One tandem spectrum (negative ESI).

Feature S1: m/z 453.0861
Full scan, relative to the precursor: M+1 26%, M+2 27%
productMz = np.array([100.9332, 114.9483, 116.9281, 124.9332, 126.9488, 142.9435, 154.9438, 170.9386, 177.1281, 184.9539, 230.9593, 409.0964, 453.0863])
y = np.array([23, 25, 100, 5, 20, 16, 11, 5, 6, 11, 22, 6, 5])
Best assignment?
Reads as inorganic or metal-containing ion. Confidence 0.80. Elutes at 494 s. Energy setting: 35.

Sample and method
Organism or sample type: Homo sapiens
Instrument: Thermo Orbitrap Fusion Lumos Tribrid
Preparation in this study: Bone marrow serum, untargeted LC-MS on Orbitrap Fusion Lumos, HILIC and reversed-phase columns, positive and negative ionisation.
Time: day 28 after CAR T infusion
Method: reversed-phase negative
Material: bone marrow serum
Treatment: CD19 CAR T cell therapy
Clinical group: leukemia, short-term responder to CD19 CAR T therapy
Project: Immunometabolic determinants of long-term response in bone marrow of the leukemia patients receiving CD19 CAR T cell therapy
